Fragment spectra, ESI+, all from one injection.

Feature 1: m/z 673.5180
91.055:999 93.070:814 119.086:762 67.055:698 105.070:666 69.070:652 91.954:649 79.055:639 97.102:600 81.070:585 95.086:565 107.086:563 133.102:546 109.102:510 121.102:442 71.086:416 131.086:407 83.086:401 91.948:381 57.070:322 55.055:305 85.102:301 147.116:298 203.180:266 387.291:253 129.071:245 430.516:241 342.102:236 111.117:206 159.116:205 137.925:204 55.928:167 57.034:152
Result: Fragments with one fitting formula: 133.102 C10H13+, 131.086 C10H11+, 129.071 C10H9+, 121.102 C9H13+, 119.086 C9H11+, 111.117 C8H15+, 109.102 C8H13+, 107.086 C8H11+, 105.070 C8H9+, 97.102 C7H13+, 95.086 C7H11+, 93.070 C7H9+, 91.055 C7H7+, 85.102 C6H13+, 83.086 C6H11+, 81.070 C6H9+, 79.055 C6H7+, 71.086 C5H11+, 69.070 C5H9+, 67.055 C5H7+, 57.070 C4H9+, 57.034 C3H5O+, 55.055 C4H7+. Often a marker: 91.055 (benzyl or tropylium); isomers are possible. Formula candidates: C38H74O7P+, score 0.39; C45H69O4+, score 0.10. RT = 1180 s CE 27.5.

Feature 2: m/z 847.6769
847.681:999[precursor] 575.499:666[C35H68NaO4+] 91.953:338 576.496:303 81.070:290[C6H9+] 95.086:273[C7H11+] 591.441:258[C37H60NaO4+] 67.055:217[C5H7+] 567.438:190[C35H60NaO4+] 123.117:171[C9H15+] 574.490:165 109.102:145[C8H13+] 93.070:143[C7H9+] 569.453:141[C35H62NaO4+] 135.117:136[C10H15+] 597.482:133[C37H66NaO4+] 97.102:120[C7H13+] 550.482:111 549.479:105 121.102:102[C9H13+] 71.086:100[C5H11+] 622.386:99 83.085:91[C6H11+] 789.833:82 206.927:78 139.056:72 514.724:72
Result: Tentative composition C53H92NaO6+. RT = 1177 s CE 27.5.

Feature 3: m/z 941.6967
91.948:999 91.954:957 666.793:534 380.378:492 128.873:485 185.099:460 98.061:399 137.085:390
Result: Tentative composition C59H98KO6+. Another ion of the same compound would help confirm this. Much of the strong signal is not assigned to this ion. RT = 1180 s CE 27.5.

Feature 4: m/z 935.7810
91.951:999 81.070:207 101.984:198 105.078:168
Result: The ion is C59H103N2O6+. Another ion of the same compound would help confirm this. Much of the strong signal is not assigned to this ion. RT = 1177 s CE 27.5.

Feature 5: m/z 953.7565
81.070:999[C6H9+] 95.086:984[C7H11+] 337.274:923[C21H37O3+] 67.055:652[C5H7+] 109.102:641[C8H13+] 93.070:638[C7H9+] 121.102:599[C9H13+] 269.227:599[C20H29+] 119.086:598[C9H11+] 953.762:573[precursor] 91.054:564[C7H7+] 79.054:500[C6H7+] 287.238:485[C20H31O+] 133.102:466[C10H13+] 107.086:465[C8H11+] 203.180:459[C15H23+] 131.086:459[C10H11+] 171.117:458[C13H15+] 295.243:449[C22H31+] 313.253:418[C22H33O+] 135.118:402[C10H15+] 175.149:370[C13H19+] 91.951:360 271.243:346[C20H31+] 145.102:343[C11H13+] 105.070:340[C8H9+] 189.165:314[C14H21+] 201.165:312[C15H21+] 159.117:310[C12H15+] 123.117:305[C9H15+] 147.118:285[C11H15+] 69.070:275[C5H9+] 185.133:274[C14H17+] 83.086:259[C6H11+] 129.070:228[C10H9+] 285.224:227[C20H29O+]
Result: Tentative composition C63H101O6+. RT = 1180 s CE 27.5.

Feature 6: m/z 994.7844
926.732:999[C60H96NO6+ (loss of C5H8)] 646.486:164[C42H64NO4+] 91.950:146 91.055:79[C7H7+] 102.970:69 600.502:57[C38H66NO4+] 622.487:56[C40H64NO4+] 81.070:53[C6H9+] 131.086:52[C10H11+] 133.101:50[C10H13+] 93.070:48[C7H9+] 95.086:46[C7H11+] 320.172:44
Result: Tentative composition C65H104NO6+. This scan alone may not settle the call. The spectrum may be mixed. RT = 1180 s CE 27.5.

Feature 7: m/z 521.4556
91.950:999 95.086:929[C7H11+] 57.070:763[C4H9+] 521.454:757[precursor] 109.101:599[C8H13+] 81.070:494[C6H9+] 71.086:453[C5H11+] 97.102:438[C7H13+] 83.086:433[C6H11+] 135.117:346[C10H15+] 69.070:333[C5H9+] 121.102:319[C9H13+] 85.102:314[C6H13+] 67.055:274[C5H7+] 123.117:236[C9H15+] 93.037:195 183.175:168[C12H23O+] 111.117:139[C8H15+] 208.769:117 208.226:113 107.086:112[C8H11+] 94.884:108 217.872:105 210.910:97 224.198:94 55.055:89[C4H7+]
Result: The ion is C33H61O4+. Likely class: Glycerolipids. RT = 1180 s CE 27.5.

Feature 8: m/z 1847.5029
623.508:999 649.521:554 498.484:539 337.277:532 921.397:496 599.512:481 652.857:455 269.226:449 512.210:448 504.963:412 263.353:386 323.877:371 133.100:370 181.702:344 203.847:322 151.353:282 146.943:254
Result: Tentative composition C120H200NO12+. Another ion of the same compound would help confirm this. Much of the strong signal is not assigned to this ion. RT = 1180 s CE 27.5.

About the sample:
Source: Mus musculus
Mass spectrometer: Thermo Q Exactive Orbitrap
Medium: high-fat diet
Material: blood plasma
Treatment: dimethyl fumarate
Sample metadata: diet: HFD; chromatography: Reversed phase; Thermo Acclaim C30 (150 x 2.1mm,3um); sample source: Plasma
Title: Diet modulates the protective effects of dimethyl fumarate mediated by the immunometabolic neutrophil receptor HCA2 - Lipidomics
